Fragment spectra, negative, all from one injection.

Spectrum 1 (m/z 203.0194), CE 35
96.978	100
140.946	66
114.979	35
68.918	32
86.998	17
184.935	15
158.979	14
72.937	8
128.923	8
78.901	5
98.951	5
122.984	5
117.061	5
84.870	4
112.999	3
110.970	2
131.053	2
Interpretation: Likely inorganic or metal-containing ion. The spectrum may be mixed. Retention time: 14.2 min.

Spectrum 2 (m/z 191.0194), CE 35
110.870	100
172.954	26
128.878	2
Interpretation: The ion is C6H7O7-. This scan alone may not settle the call. Much of the strong signal is not assigned to this ion. The spectrum may be mixed. Retention time: 14.7 min.

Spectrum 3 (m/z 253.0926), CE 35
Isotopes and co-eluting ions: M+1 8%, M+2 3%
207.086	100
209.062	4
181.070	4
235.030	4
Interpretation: Best ion formula, uncertain: C9H17O8-. This scan alone may not settle the call. Retention time: 14.8 min.

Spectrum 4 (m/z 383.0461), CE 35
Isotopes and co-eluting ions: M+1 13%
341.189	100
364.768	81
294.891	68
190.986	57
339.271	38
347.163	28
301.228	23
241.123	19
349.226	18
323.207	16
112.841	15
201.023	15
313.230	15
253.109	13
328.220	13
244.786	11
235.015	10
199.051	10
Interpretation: Best ion formula, uncertain: C12H15O14-. Another ion of the same compound would help confirm this. Much of the strong signal is not assigned to this ion. Retention time: 14.9 min.

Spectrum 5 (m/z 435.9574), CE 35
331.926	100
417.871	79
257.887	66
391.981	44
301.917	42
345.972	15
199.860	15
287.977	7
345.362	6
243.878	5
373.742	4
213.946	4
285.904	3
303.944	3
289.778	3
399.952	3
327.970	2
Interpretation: Likely inorganic or metal-containing ion. Retention time: 14.9 min.

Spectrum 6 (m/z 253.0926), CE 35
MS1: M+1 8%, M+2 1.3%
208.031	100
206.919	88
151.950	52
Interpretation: Best ion formula, uncertain: C9H17O8-. This scan alone may not settle the call. Much of the strong signal is not assigned to this ion. Retention time: 15.0 min.

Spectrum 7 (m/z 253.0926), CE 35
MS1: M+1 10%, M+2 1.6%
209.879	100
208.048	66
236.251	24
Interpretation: Best ion formula, uncertain: C9H17O8-. This scan alone may not settle the call. Much of the strong signal is not assigned to this ion. Retention time: 15.1 min.

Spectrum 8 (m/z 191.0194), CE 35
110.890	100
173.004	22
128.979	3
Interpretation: Best ion formula, uncertain: C6H7O7-. This scan alone may not settle the call. Much of the strong signal is not assigned to this ion. The spectrum may be mixed. Retention time: 15.2 min.

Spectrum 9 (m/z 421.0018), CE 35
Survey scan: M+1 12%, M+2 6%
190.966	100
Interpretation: Likely inorganic or metal-containing ion. This scan alone may not settle the call. Retention time: 15.3 min.

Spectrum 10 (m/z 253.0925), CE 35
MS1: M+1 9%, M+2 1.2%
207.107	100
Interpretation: Best ion formula, uncertain: C9H17O8-. This scan alone may not settle the call. Much of the strong signal is not assigned to this ion. Retention time: 15.3 min.

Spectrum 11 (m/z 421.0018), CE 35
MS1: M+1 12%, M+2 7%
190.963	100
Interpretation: Likely inorganic or metal-containing ion. This scan alone may not settle the call. Retention time: 15.3 min.

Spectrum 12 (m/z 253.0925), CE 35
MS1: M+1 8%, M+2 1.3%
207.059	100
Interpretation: Best ion formula, uncertain: C9H17O8-. This scan alone may not settle the call. Much of the strong signal is not assigned to this ion. Retention time: 15.3 min.

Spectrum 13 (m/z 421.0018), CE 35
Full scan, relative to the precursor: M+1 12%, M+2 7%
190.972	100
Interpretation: Likely inorganic or metal-containing ion. This scan alone may not settle the call. Retention time: 15.3 min.

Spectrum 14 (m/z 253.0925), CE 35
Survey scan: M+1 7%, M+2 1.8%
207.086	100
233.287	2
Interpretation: Best ion formula, uncertain: C9H17O8-. Retention time: 15.4 min.

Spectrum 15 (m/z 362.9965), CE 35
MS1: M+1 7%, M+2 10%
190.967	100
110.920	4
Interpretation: Likely inorganic or metal-containing ion. Retention time: 15.5 min.

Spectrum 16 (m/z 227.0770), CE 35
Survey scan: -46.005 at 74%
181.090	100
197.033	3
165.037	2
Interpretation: Best ion formula, uncertain: C7H15O8-. Another ion of the same compound would help confirm this. Much of the strong signal is not assigned to this ion. Retention time: 15.8 min.

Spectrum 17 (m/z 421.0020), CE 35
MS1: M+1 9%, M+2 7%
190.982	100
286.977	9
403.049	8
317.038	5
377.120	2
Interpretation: Likely inorganic or metal-containing ion. Retention time: 15.8 min.

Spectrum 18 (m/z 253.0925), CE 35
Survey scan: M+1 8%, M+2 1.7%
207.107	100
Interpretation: The ion is C9H17O8-. This scan alone may not settle the call. Much of the strong signal is not assigned to this ion. Retention time: 15.9 min.

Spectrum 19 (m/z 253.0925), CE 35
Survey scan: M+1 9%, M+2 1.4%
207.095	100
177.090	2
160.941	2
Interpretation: The ion is C9H17O8-. This scan alone may not settle the call. Much of the strong signal is not assigned to this ion. Retention time: 15.9 min.

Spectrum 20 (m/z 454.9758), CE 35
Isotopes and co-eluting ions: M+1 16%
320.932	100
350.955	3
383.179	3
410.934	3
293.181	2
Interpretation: Likely inorganic or metal-containing ion. Retention time: 16.0 min.

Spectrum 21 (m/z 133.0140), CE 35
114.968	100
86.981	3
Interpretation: Best ion formula, uncertain: C4H5O5-. Much of the strong signal is not assigned to this ion. Retention time: 16.0 min.

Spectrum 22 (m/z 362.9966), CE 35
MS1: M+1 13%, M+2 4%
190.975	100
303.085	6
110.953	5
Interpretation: Likely inorganic or metal-containing ion. Retention time: 16.0 min.

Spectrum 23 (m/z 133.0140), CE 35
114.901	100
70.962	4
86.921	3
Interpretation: Best ion formula, uncertain: C4H5O5-. This scan alone may not settle the call. Much of the strong signal is not assigned to this ion. Retention time: 16.1 min.

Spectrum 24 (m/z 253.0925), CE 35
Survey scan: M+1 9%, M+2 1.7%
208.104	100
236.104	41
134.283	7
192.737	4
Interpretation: Best ion formula, uncertain: C9H17O8-. This scan alone may not settle the call. Much of the strong signal is not assigned to this ion. Retention time: 16.2 min.

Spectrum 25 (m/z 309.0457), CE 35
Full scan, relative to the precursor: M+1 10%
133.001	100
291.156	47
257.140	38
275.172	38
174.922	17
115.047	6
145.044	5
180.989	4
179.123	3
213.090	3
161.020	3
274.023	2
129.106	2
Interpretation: Likely inorganic or metal-containing ion. This scan alone may not settle the call. Retention time: 16.3 min.

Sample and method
Listed for the study as a whole: Petroselinum crispum, blank sample
Instrument: LTQ-FT (Thermo Fisher Scientific)
Sample: treatment: cultivation shelf grown, 15N labeled; cultivar: Paramount; tissue: shoot
Dataset: LC-MS analysis of parsley
